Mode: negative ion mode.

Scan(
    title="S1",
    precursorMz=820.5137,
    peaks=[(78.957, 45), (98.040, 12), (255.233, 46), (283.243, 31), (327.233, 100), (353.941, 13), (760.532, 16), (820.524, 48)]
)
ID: Ion formula probably C45H75NO10P-. Class: Glycerophospholipids. Estimated probability 0.77. Elutes at 383 s. Energy setting: 40.
Peaks:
327.233: C22H31O2-
283.243: C21H31-
255.233: C16H31O2-

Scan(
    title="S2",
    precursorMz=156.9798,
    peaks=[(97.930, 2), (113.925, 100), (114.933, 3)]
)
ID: Reads as inorganic or metal-containing ion. Estimated probability 0.80. Elutes at 349 s. Energy setting: 40.

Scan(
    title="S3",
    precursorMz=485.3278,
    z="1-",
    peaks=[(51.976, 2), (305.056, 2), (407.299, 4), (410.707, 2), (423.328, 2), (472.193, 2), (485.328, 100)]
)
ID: Ion formula probably C30H45O5-. Elutes at 65 s. Energy setting: 40.

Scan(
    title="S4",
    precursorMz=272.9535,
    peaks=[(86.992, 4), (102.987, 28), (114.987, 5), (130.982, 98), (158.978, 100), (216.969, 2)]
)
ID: Reads as inorganic or metal-containing ion. Estimated probability 0.65. The spectrum may be mixed. Elutes at 40 s. Energy setting: 40.

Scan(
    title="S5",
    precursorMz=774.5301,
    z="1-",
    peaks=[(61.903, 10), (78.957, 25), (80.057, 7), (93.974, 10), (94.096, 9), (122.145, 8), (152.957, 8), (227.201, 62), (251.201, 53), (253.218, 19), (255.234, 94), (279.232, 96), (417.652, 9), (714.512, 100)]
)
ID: The ion is C41H77NO10P-. Class: Glycerophospholipids. Estimated probability 1.00. Elutes at 340 s. Energy setting: 40.
Peaks:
279.232: C18H31O2-
255.234: C16H31O2-
253.218: C16H29O2-
251.201: C16H27O2-
227.201: C14H27O2-

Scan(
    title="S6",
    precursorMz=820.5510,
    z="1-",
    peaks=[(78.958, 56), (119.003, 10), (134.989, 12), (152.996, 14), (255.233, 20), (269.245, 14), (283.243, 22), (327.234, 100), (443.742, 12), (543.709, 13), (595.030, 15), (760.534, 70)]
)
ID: Ion C46H79NO9P-, likely [M+HCOO]- of C45H78NO7P; structure open. Elutes at 377 s. Energy setting: 40.

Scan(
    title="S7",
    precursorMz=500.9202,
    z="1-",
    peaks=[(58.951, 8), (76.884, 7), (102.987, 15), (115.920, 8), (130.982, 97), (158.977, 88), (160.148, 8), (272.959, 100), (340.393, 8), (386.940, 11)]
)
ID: Reads as inorganic or metal-containing ion. Estimated probability 0.80. Elutes at 41 s. Energy setting: 40.

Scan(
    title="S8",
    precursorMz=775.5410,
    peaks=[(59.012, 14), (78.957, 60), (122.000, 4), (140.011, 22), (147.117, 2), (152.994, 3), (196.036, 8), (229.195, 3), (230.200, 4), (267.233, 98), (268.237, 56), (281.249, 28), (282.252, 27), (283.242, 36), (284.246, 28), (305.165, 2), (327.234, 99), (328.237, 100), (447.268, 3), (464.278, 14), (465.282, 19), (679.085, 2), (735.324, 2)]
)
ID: Ion formula probably C42H78O10P-. What was isolated is the M+2 isotope of that ion. The spectrum may be mixed. Elutes at 383 s. Energy setting: 40.

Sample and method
Organism or sample type: Mus musculus
Acquired on: Thermo Q Exactive Plus Orbitrap
Run details: material: heart; genotype: Fgf21 floxed control (wild type); method: negative ion mode, reversed phase C18; time: 2 weeks post-surgery; treatment: transverse aortic constriction; surgery: TAC
Data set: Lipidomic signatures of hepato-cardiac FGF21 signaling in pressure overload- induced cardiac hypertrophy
